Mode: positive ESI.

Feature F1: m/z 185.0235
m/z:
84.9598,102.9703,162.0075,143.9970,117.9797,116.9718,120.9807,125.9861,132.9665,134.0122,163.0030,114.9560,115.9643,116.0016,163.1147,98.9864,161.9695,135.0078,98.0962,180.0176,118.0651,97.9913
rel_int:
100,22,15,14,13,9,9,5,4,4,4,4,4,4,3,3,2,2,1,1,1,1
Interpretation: Reads as calcium adduct ion (CaC5H9N2O3+). (p = 0.93). Retention 7.9 min.

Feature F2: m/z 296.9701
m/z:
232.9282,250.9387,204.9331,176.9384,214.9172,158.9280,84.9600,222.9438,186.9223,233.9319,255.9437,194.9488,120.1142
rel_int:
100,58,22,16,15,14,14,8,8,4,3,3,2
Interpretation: Reads as inorganic or metal-containing ion. (p = 0.80). Retention 7.9 min.

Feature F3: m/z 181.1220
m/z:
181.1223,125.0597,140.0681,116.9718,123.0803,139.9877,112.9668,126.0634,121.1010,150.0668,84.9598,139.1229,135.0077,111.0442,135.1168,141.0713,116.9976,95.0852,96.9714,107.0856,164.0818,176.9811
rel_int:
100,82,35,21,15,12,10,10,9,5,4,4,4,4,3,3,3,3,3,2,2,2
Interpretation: Ion C11H17O2+, likely [M+H]+ of C11H16O2; structure open. (p = 0.86). Retention 8.0 min.
Assigned peaks: 181.1223 precursor; 125.0597 C7H9O2+ (C4H8 lost); 123.0803 C8H11O+ (C3H6O lost); 121.1010 C9H13+ (C2H4O2 lost); 111.0442 C6H7O2+ (C5H10 lost)

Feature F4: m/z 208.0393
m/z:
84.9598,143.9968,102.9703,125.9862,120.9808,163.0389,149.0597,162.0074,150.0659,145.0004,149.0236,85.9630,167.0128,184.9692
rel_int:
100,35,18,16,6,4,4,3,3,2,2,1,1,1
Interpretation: Reads as calcium adduct ion (CaC7H10N3O2+). (p = 0.80). Retention 8.0 min.

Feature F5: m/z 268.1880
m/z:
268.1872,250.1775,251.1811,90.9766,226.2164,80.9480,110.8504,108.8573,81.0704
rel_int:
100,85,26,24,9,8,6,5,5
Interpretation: Losses from the precursor: H2O to 250.1775. No formula scored well. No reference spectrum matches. Retention 8.0 min.

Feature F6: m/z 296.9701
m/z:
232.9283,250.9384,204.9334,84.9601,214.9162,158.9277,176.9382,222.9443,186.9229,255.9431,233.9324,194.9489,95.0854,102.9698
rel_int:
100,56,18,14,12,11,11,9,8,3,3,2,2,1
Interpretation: Reads as inorganic or metal-containing ion. (p = 0.80). Retention 7.8 min.

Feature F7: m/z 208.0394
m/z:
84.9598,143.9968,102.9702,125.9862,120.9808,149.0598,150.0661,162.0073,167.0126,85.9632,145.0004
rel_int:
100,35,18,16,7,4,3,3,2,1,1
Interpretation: Reads as calcium adduct ion (CaC7H10N3O2+). (p = 0.80). Retention 7.8 min.

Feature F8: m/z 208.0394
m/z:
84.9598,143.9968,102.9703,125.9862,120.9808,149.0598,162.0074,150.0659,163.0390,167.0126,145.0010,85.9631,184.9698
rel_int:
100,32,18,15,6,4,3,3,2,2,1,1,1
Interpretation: Reads as calcium adduct ion (CaC7H10N3O2+). (p = 0.80). Retention 7.9 min.

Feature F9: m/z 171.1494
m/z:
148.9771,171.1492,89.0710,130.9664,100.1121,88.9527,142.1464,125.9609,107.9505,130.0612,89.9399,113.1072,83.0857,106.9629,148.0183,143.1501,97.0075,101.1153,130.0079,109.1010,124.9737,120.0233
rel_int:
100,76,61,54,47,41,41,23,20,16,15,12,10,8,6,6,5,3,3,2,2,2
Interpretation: Ion C9H19N2O+, likely [M+H]+ of C9H18N2O; structure open. Much of the strong signal is not assigned to this ion. Retention 7.8 min.

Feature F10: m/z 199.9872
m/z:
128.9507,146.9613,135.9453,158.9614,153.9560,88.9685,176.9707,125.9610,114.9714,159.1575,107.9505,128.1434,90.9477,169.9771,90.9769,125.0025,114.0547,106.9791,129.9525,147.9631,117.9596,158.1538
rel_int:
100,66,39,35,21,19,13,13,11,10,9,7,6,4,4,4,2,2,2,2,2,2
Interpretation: Reads as inorganic or metal-containing ion. (p = 0.80). Retention 8.0 min.

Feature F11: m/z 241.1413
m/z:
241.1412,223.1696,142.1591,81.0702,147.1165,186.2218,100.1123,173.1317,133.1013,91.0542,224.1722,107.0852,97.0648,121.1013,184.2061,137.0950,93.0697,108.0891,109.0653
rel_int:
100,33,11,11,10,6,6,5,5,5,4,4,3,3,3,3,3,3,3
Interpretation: Low-mass fragments fit 173.1317 C13H17+, 147.1165 C11H15+, 107.0852 C8H11+, 100.1123 C6H14N+, 93.0697 C7H9+. No formula scored well. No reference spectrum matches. Retention 7.8 min.

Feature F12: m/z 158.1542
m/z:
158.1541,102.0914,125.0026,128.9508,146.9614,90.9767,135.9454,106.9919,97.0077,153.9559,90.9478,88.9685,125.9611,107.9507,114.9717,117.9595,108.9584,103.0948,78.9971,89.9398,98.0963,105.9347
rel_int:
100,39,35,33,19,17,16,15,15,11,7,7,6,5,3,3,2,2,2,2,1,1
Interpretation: Best ion formula, uncertain: C9H20NO+. Much of the strong signal is not assigned to this ion. Retention 7.9 min.

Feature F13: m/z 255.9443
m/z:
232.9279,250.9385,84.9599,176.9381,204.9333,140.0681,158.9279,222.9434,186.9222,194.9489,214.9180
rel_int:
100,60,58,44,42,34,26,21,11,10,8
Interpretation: Reads as inorganic or metal-containing ion. (p = 0.80). Retention 7.9 min.

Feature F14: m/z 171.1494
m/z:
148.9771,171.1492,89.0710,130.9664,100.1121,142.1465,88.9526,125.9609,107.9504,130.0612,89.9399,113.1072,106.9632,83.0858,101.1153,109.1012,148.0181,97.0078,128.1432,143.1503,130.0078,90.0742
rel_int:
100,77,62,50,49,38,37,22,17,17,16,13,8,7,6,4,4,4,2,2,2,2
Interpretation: Ion C9H19N2O+, likely [M+H]+ of C9H18N2O; structure open. Much of the strong signal is not assigned to this ion. Retention 7.9 min.

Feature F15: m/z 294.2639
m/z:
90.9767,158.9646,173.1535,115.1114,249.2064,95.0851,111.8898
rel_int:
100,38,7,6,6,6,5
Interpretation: The ion is C15H36NO4+. A better scan would help confirm this. Much of the strong signal is not assigned to this ion. Retention 8.0 min.

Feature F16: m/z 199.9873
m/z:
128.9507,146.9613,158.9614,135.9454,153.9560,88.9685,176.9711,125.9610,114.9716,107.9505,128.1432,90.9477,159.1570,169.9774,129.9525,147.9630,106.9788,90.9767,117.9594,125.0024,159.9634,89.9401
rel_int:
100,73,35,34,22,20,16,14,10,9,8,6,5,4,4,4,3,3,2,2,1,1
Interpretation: Reads as inorganic or metal-containing ion. (p = 0.80). Retention 7.9 min.

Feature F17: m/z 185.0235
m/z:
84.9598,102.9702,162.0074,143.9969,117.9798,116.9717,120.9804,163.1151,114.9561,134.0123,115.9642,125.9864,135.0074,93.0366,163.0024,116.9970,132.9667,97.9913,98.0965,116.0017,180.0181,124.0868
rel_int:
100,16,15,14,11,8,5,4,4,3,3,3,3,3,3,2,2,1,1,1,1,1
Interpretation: Reads as calcium adduct ion (CaC5H9N2O3+). (p = 0.93). Retention 7.8 min.

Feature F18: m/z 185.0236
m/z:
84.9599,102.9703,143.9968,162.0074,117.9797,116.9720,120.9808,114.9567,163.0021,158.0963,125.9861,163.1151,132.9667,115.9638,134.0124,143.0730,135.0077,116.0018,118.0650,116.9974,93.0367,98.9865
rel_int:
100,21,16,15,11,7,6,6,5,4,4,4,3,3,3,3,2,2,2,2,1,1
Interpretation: Reads as calcium adduct ion (CaC5H9N2O3+). (p = 0.93). Retention 8.0 min.

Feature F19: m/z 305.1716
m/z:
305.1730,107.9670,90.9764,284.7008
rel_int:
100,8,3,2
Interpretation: Best ion formula, uncertain: C16H26NaO4+. A better scan would help confirm this. Retention 8.0 min.

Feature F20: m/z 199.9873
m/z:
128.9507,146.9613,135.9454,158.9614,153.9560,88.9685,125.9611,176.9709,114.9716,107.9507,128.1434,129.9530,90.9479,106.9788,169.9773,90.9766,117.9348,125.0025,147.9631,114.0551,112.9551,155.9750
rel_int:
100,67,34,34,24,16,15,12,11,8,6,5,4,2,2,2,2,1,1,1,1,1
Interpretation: Reads as inorganic or metal-containing ion. (p = 0.80). Retention 7.9 min.

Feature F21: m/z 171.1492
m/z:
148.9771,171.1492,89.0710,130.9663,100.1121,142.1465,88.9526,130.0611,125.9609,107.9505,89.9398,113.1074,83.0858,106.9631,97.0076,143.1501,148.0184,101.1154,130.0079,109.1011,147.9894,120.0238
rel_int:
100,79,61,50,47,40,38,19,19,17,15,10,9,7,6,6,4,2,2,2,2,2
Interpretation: Ion C9H19N2O+, likely [M+H]+ of C9H18N2O; structure open. Much of the strong signal is not assigned to this ion. Retention 8.0 min.

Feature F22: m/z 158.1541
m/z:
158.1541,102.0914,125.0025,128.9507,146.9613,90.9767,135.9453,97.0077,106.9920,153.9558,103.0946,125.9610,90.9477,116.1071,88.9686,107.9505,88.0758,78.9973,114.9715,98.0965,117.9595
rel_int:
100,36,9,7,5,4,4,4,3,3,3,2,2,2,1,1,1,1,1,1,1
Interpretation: Best ion formula, uncertain: C9H20NO+. (p = 0.67). Retention 8.0 min.
Assigned peaks: 158.1541 precursor; 116.1071 C6H14NO+ (C3H6 lost); 102.0914 C5H12NO+ (C4H8 lost)

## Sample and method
Instrument: Q Exactive
Run details: method: positive mode; run type: blank
Project: Marine DOM Hawaii K-Bay Survey
